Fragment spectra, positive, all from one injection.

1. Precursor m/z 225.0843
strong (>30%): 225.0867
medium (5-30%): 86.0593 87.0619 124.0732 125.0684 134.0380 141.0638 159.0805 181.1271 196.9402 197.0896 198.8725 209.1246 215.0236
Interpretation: Losses from the precursor: CO to 197.0896. Small ions: 86.0593 C4H8NO+. It comes off at 37 s.

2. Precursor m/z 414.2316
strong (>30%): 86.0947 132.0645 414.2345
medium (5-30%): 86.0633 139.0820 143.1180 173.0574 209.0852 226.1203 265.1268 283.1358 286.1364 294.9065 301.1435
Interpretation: Small ions: 143.1180 C7H15N2O+, 132.0645 C5H10NO3+. It comes off at 130 s.

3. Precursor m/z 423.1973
strong (>30%): 235.0811 [C10H11N4O3+] 423.1978 [C18H27N6O6+ precursor]
medium (5-30%): 190.0622 [C11H10O3+•] 207.0855 [C8H15O6+] 292.1036 [C12H14N5O4+]
weak (<5%): 165.0762 193.0691 236.0769 [C9H10N5O3+] 237.0832 264.1110 [C16H14N3O+] 293.1056 310.1146 [C12H16N5O5+] 405.1852 [C18H25N6O5+ (H2O lost)] 421.1067
Interpretation: Best ion formula, uncertain: C18H27N6O6+. Estimated probability 0.68. It comes off at 131 s.

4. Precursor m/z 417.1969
strong (>30%): 86.0956 [C5H12N+] 132.0642 286.1362
medium (5-30%): 87.0979 145.0595 [C5H9N2O3+] 173.0528 187.1481 [C14H19+] 209.0913 [C10H13N2O3+] 239.1455 258.1443 [C11H20N3O4+] 287.1394 415.0949 415.2356 417.1921
Interpretation: Best ion formula, uncertain: C17H29N4O8+. Estimated probability 0.64. It comes off at 130 s.
Structure candidates for C17H28N4O8 [M+H]+, most likely first: CCC(C)C(NC(=O)C(CC(=O)O)NC(=O)CN)C(=O)N1CC(O)CC1C(=O)O (in silico): 20% | something else: 80%

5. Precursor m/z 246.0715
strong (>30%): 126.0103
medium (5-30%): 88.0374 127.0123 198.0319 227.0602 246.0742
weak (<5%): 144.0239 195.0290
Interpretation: Likely iron adduct ion: FeC10H22OS+. Estimated probability 0.53. It comes off at 42 s.

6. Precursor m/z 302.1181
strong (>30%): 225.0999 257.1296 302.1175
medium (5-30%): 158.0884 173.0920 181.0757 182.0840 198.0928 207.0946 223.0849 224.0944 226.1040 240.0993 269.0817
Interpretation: Unknown. It comes off at 120 s.

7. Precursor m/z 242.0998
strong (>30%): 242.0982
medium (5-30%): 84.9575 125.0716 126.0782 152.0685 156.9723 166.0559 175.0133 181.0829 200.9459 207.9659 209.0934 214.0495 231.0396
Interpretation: The ion is C9H17NNaO5+. Another ion of the same compound would help confirm this. It comes off at 95 s.

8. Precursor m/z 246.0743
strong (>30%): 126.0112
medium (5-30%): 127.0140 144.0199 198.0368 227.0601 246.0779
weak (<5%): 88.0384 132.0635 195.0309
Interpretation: Likely iron adduct ion: FeC10H22OS+. Estimated probability 0.53. It comes off at 34 s.

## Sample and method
Species: Homo sapiens
Mass spectrometer: maXis
Study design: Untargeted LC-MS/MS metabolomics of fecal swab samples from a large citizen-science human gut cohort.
Clinical group: unhealthy (not otherwise specified)
Extract: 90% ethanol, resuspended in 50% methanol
Material: feces
Title: AmericanGut3K dataset
Repository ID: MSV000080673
